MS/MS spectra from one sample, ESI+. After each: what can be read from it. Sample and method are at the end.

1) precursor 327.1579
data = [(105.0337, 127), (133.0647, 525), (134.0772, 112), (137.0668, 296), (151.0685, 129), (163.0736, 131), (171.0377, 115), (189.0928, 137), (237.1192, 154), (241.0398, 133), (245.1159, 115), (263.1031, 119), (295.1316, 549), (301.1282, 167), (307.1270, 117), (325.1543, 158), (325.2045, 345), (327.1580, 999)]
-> Tentative composition C20H23O4+. Retention time: 3.0 min.

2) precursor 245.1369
data = [(83.0875, 17), (97.1005, 56, "C7H13+"), (107.0827, 36), (111.0700, 14), (124.0848, 14), (125.0839, 66), (126.0980, 16), (171.1010, 119, "C9H15O3+ (C3H6O2 lost)"), (172.1082, 18), (189.0343, 15), (189.1106, 188, "C9H17O4+ (C3H4O lost)"), (190.1239, 26), (191.1095, 16), (227.1274, 211, "C12H19O4+ (H2O lost)"), (228.1155, 16), (228.1922, 18), (229.1390, 25), (245.1363, 999, "C12H21O5+ precursor")]
-> Tentative composition C12H21O5+. Confidence 0.88. Retention time: 3.0 min.

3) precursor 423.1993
data = [(163.0737, 123, "C10H11O2+"), (167.0689, 999, "C9H11O3+"), (168.0720, 78), (177.0903, 41, "C11H13O2+"), (179.0689, 38), (181.0833, 39), (193.0851, 185, "C11H13O3+"), (194.0885, 34), (233.1165, 68, "C14H17O3+"), (237.1104, 52, "C13H17O4+"), (251.1233, 45), (355.1515, 195, "C21H23O5+ (CH8O3 lost)"), (356.1587, 38), (387.1787, 214, "C22H27O6+ (2 H2O lost)"), (388.1875, 51), (405.1893, 313, "C22H29O7+ (H2O lost)"), (406.1834, 61)]
-> [M+H]+ of C22H30O8; best candidate, uncertain: 5,5'-Dimethoxysecoisolariciresinol, COc1cc(CC(CO)C(CO)Cc2cc(OC)c(O)c(OC)c2)cc(OC)c1O. Class: Dibenzylbutane lignans. Confidence 0.58. Retention time: 3.0 min.
Chance of each structure for C22H30O8 [M+H]+: 5,5'-Dimethoxysecoisolariciresinol, COc1cc(CC(CO)C(CO)Cc2cc(OC)c(O)c(OC)c2)cc(OC)c1O: 0.58; not listed: 0.42

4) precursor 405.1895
data = [(161.0564, 76), (163.0772, 232, "C10H11O2+"), (167.0230, 92), (167.0701, 999, "C9H11O3+"), (168.0596, 89), (168.0811, 89), (177.0990, 50), (179.0699, 84, "C10H11O3+"), (193.0935, 78), (203.0897, 43, "C9H15O5+"), (233.1107, 65), (290.0541, 44), (323.1264, 89, "C20H19O4+ (C2H10O3 lost)"), (337.1537, 48), (355.1602, 212), (387.1409, 63), (387.1826, 256, "C22H27O6+ (H2O lost)"), (405.1859, 144, "C22H29O7+ precursor")]
-> C22H29O7+; most likely C22H28O7 as [M+H]+. No structure assigned. This scan alone may not settle the call. Confidence 0.79. Retention time: 3.0 min.
Chance of each structure: 5,5'-Dimethoxysecoisolariciresinol, COc1cc(CC(CO)C(CO)Cc2cc(OC)c(O)c(OC)c2)cc(OC)c1O as [M+H-H2O]+: 0.07; COc1cc(CC2COCC2Cc2cc(OC)c(O)c(OC)c2)cc(OC)c1O as [M+H]+ (in silico): 0.07; COc1cc(CCC(=O)CC(O)CCc2cc(OC)c(O)c(OC)c2)ccc1O as [M+H]+: 0.04; COc1cc(CCC2CC(O)CC(c3cc(OC)c(O)c(OC)c3)O2)ccc1O as [M+H]+: 0.03; not listed: 0.79

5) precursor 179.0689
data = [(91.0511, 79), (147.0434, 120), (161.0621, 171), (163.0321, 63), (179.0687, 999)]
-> Ion formula C10H11O3+; adduct and structure open. This scan alone may not settle the call. Retention time: 3.0 min.

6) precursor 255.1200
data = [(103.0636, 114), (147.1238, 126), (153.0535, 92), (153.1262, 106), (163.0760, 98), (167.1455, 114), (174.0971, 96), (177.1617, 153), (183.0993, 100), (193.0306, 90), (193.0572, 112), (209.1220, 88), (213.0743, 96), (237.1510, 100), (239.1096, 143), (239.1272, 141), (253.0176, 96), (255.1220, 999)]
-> Ion formula C11H20NaO5+; adduct and structure open. This ion alone may not settle the call. Retention time: 3.1 min.

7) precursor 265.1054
data = [(102.0634, 94), (160.0853, 112), (173.0113, 89), (173.0612, 526, "C11H9O2+ (C3H8O3 lost)"), (190.0505, 122), (192.0758, 94), (202.0495, 123), (203.0797, 233), (205.0863, 999, "C12H13O3+ (C2H4O2 lost)"), (206.0937, 95), (217.0854, 481, "C13H13O3+ (CH4O2 lost)"), (223.0930, 103), (225.0874, 94), (235.1008, 379), (236.0980, 176), (247.0921, 117), (249.1496, 186), (263.0677, 94)]
-> Tentative composition C14H17O5+. Confidence 0.61. Retention time: 3.1 min.

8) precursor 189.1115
data = [(97.0933, 54), (103.0342, 18), (107.0550, 26), (107.0825, 41), (108.0856, 28), (111.0827, 22), (125.0960, 291, "C8H13O+ (CH2O2 + H2O lost)"), (126.0997, 82), (128.0624, 20), (135.0846, 52), (144.0951, 27), (153.0821, 18), (171.0508, 17), (171.0840, 169), (171.1024, 172, "C9H15O3+ (H2O lost)"), (172.1009, 53), (181.0319, 27), (189.1110, 999, "C9H17O4+ precursor")]
-> C9H17O4+; most likely C9H16O4 as [M+H]+. No structure assigned. Confidence 0.72. Retention time: 3.1 min.

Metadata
Source given for the study: environmental samples
Instrument: maXis
Study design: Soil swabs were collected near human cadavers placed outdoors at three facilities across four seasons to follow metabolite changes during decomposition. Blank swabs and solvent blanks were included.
Treatment: cadaver decomposition
Method: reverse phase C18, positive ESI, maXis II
Material: soil swab near human cadaver
Setting: temperate forest facility
Dataset: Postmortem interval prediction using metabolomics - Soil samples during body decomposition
